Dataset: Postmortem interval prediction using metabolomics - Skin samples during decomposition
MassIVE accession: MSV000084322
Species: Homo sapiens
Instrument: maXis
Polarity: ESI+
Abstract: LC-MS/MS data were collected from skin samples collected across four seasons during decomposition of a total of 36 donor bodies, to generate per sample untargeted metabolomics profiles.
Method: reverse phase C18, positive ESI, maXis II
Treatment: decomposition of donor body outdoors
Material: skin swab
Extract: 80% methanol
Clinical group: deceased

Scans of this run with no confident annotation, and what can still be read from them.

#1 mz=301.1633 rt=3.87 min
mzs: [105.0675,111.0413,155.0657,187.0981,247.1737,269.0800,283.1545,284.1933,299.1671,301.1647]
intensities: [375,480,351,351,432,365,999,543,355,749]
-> Losses from the precursor: H2O to 283.1545.

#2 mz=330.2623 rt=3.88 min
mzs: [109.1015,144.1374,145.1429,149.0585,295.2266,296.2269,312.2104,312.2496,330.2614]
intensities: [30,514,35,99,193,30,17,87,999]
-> C18H36NO4+; most likely C18H35NO4 as [M+H]+. No structure assigned. (p = 0.87).
Fragment ions: 330.2614 precursor | 295.2266 C18H31O3+ | 149.0585 C9H9O2+ | 144.1374 C8H18NO+ | 109.1015 C8H13+

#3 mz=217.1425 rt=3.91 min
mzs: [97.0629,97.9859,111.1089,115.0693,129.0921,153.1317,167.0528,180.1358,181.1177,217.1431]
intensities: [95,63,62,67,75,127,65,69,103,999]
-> Ion formula probably C11H21O4+. This scan alone may not settle the call.

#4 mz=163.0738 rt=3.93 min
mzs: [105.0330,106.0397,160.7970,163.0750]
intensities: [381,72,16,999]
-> Ion formula probably C10H11O2+. This scan alone may not settle the call. (p = 0.86).
Fragment ions: 163.0750 precursor | 105.0330 C7H5O+
Ranked candidates for C10H10O2 [M+H]+: Benzoylacetone, CC(=O)CC(=O)c1ccccc1: 0.33 | Allyl benzoate, C=CCOC(=O)c1ccccc1: 0.14 | something else: 0.53

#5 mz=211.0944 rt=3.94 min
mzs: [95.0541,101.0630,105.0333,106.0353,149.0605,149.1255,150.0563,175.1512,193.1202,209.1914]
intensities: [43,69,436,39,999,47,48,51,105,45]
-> Likely 2-(2-Hydroxyethoxy)ethyl benzoate, O=C(OCCOCCO)c1ccccc1 (C11H14O4, [M+H]+). Class: Benzene and substituted derivatives. This scan alone may not settle the call. (p = 0.77).
Fragment ions: 149.0605 C9H9O2+ (piece *CCOC(=O)c1ccccc1) | 105.0333 C7H5O+ benzoyl
Ranked candidates for C11H14O4 [M+H]+: 2-(2-Hydroxyethoxy)ethyl benzoate, O=C(OCCOCCO)c1ccccc1: 0.77 | something else: 0.23

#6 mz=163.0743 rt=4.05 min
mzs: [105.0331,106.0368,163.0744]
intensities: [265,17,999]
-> The ion is C10H11O2+. (p = 1.00).
Fragment ions: 163.0744 precursor | 105.0331 C7H5O+
Ranked candidates: Allyl benzoate, C=CCOC(=O)c1ccccc1 as [M+H]+: 0.38 | Benzoylacetone, CC(=O)CC(=O)c1ccccc1 as [M+H]+: 0.11 | 3-hydroxypropyl benzoate, O=C(OCCCO)c1ccccc1 as [M+H-H2O]+: 0.06 | something else: 0.45

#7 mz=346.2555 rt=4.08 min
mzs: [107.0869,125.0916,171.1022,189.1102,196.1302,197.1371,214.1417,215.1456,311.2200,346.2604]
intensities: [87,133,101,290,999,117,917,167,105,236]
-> C18H36NO5+; most likely C18H35NO5 as [M+H]+. No structure assigned.

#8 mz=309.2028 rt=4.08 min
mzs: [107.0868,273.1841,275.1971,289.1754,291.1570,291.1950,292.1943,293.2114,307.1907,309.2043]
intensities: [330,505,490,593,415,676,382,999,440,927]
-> Ion formula probably C18H29O4+. This scan alone may not settle the call. Much of the strong signal is not assigned to this ion.

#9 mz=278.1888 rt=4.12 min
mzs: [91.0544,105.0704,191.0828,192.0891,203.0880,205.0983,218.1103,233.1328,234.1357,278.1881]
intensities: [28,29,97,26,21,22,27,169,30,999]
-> The ion is C20H24N+. This scan alone may not settle the call. (p = 0.93).
Fragment ions: 278.1881 precursor | 233.1328 C18H17+ | 105.0704 C8H9+ | 91.0544 C7H7+

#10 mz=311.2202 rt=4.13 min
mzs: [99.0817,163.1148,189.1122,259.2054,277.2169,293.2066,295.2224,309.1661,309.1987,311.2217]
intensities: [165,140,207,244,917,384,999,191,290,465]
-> The ion is C18H31O4+. This scan alone may not settle the call.

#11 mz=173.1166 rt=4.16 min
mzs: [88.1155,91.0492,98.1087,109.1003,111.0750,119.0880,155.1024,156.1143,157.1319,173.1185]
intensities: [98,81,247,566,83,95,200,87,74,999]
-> C9H17O3+; most likely C9H16O3 as [M+H]+. No structure assigned. (p = 0.83).
Fragment ions: 173.1185 precursor | 109.1003 C8H13+
Ranked candidates for C9H16O3 [M+H]+: Hexacyclonate, O=C(O)CC1(CO)CCCCC1: 0.29 | 2,4,6-trimethyloxane-4-carboxylic acid, CC1CC(C)(C(=O)O)CC(C)O1: 0.03 | something else: 0.68

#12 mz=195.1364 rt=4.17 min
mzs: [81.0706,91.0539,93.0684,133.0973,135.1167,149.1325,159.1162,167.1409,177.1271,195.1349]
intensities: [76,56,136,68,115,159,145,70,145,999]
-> Losses from the precursor: H2O to 177.1271, 2 H2O to 159.1162, CH2O2 to 149.1325, C2H4O2 to 135.1167.

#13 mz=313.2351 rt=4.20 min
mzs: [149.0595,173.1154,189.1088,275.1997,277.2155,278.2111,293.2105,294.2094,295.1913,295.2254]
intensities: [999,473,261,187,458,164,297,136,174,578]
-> Ion formula probably C18H33O4+.

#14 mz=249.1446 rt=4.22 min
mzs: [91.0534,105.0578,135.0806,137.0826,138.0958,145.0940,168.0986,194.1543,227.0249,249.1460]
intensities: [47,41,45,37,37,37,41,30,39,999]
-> The ion is C13H22NaO3+. Another ion of the same compound would help confirm this.

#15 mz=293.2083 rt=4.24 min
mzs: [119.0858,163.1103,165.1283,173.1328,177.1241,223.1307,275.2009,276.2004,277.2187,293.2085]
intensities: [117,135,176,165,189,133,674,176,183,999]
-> Ion formula probably C18H29O3+. This scan alone may not settle the call.

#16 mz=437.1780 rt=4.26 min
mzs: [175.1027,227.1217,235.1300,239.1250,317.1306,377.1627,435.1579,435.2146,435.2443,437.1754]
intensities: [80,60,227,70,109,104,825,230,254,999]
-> Ion formula probably C20H30NaO9+. This scan alone may not settle the call.

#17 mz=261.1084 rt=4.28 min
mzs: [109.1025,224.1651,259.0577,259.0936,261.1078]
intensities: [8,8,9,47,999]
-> Ion formula probably C13H18NaO4+. This scan alone may not settle the call.

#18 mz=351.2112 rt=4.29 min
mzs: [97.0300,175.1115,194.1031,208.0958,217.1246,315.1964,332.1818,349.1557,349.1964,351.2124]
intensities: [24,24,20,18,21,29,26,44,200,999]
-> Ion formula probably C18H32NaO5+. Another ion of the same compound would help confirm this.

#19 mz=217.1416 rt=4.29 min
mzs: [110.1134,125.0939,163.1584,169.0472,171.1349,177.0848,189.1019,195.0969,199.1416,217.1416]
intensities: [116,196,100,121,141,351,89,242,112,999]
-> The ion is C11H21O4+. This scan alone may not settle the call.

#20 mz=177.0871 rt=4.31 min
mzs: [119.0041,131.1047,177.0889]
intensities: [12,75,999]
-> Ion formula probably C9H14NaO2+. This scan alone may not settle the call.

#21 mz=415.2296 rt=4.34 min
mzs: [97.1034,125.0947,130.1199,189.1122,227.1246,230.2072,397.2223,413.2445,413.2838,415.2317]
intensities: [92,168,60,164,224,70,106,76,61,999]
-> Ion formula probably C21H35O8+. Possibly formed in the source.

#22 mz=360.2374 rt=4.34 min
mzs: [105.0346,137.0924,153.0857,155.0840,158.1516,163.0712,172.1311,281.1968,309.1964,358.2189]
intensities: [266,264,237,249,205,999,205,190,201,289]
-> Unknown.

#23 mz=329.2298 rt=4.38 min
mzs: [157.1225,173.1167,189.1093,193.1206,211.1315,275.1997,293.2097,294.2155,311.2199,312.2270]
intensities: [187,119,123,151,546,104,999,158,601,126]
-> C18H33O5+; most likely C18H32O5 as [M+H]+. No structure assigned. (p = 0.83).
Fragment ions: 311.2199 C18H31O4+ | 293.2097 C18H29O3+ | 275.1997 C18H27O2+ | 211.1315 C12H19O3+ | 173.1167 C9H17O3+ | 157.1225 C9H17O2+

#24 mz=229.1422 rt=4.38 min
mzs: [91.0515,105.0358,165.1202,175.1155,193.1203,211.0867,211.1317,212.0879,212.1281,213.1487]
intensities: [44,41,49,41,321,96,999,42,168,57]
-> C12H21O4+; most likely C12H20O4 as [M+H]+. No structure assigned. This scan alone may not settle the call. (p = 0.74).
Fragment ions: 211.1317 C12H19O3+ | 193.1203 C12H17O2+

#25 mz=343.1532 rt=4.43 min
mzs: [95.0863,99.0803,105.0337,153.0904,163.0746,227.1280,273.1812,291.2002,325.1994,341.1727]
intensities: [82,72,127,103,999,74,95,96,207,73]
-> Likely Di(propylene glycol) dibenzoate, CC(COCC(C)OC(=O)c1ccccc1)OC(=O)c1ccccc1 or a close isomer (C20H22O5, [M+H]+). (p = 0.74).
Fragment ions: 227.1280 C12H19O4+ | 163.0746 C10H11O2+ | 153.0904 C9H13O2+ | 105.0337 C7H5O+ | 99.0803 C6H11O+ | 95.0863 C7H11+
Ranked candidates for C20H22O5 [M+H]+: Di(propylene glycol) dibenzoate, CC(COCC(C)OC(=O)c1ccccc1)OC(=O)c1ccccc1: 0.43 | 3-(2-benzoyloxypropoxy)propyl benzoate, CC(COCCCOC(=O)c1ccccc1)OC(=O)c1ccccc1: 0.03 | something else: 0.54

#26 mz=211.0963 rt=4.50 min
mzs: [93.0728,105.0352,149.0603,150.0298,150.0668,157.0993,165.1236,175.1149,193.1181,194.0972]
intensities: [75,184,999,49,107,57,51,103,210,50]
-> C11H15O4+; most likely C11H14O4 as [M+H]+. No structure assigned. (p = 0.80).
Fragment ions: 149.0603 C9H9O2+ | 105.0352 C7H5O+
Ranked candidates for C11H14O4 [M+H]+: 2-(2-Hydroxyethoxy)ethyl benzoate, O=C(OCCOCCO)c1ccccc1: 0.15 | something else: 0.85

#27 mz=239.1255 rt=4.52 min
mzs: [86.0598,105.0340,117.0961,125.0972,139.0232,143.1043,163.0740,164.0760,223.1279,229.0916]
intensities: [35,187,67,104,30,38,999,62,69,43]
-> C13H19O4+; most likely C13H18O4 as [M+H]+. No structure assigned. Class: Benzene and substituted derivatives. This scan alone may not settle the call. (p = 0.93).
Fragment ions: 163.0740 C10H11O2+ | 125.0972 C8H13O+ | 105.0340 C7H5O+
Ranked candidates for C13H18O4 [M+H]+: 1-(2-hydroxypropoxy)propan-2-yl benzoate, CC(O)COCC(C)OC(=O)c1ccccc1: 0.17 | 1-(1-hydroxypropan-2-yloxy)propan-2-yl benzoate, CC(CO)OCC(C)OC(=O)c1ccccc1: 0.08 | 2-(2-hydroxypropoxy)propyl benzoate, CC(O)COC(C)COC(=O)c1ccccc1: 0.08 | 3-(3-hydroxypropoxy)propyl benzoate, O=C(OCCCOCCCO)c1ccccc1: 0.05 | 2-(1-hydroxypropan-2-yloxy)propyl benzoate, CC(CO)OC(C)COC(=O)c1ccccc1: 0.04 | something else: 0.58

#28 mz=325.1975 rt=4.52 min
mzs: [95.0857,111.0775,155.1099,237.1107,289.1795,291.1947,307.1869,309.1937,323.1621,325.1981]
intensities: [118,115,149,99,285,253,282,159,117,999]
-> Ion formula probably C18H29O5+. This scan alone may not settle the call.

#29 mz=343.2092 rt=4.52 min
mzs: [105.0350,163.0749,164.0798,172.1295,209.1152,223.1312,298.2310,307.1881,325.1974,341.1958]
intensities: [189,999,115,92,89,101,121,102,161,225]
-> Ion formula probably C18H31O6+. This scan alone may not settle the call. (p = 0.80).
Fragment ions: 307.1881 C18H27O4+ | 223.1312 C13H19O3+ | 209.1152 C12H17O3+ | 163.0749 C10H11O2+ | 105.0350 C7H5O+

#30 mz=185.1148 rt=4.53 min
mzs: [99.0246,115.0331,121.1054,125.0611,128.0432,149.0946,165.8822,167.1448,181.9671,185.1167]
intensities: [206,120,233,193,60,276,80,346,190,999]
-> Ion formula probably C10H17O3+. This scan alone may not settle the call.

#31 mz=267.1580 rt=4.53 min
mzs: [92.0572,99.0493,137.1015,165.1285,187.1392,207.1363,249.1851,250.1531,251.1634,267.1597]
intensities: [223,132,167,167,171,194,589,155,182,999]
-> Ion formula probably C15H23O4+. This scan alone may not settle the call. Much of the strong signal is not assigned to this ion.

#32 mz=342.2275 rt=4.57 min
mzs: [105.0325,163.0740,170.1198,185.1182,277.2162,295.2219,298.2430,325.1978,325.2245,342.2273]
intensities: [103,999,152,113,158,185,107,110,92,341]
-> Ion formula probably C18H32NO5+. This scan alone may not settle the call. (p = 0.80).
Fragment ions: 342.2273 precursor | 325.1978 C18H29O5+ | 185.1182 C10H17O3+ | 163.0740 C10H11O2+ | 105.0325 C7H5O+

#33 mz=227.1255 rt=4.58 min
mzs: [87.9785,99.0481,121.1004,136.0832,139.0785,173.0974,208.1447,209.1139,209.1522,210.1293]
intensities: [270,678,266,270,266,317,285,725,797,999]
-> Losses from the precursor: H2O to 209.1139.

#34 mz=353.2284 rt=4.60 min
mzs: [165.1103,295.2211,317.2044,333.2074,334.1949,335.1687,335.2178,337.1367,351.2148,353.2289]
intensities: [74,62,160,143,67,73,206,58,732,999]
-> Ion formula probably C20H33O5+. This scan alone may not settle the call.
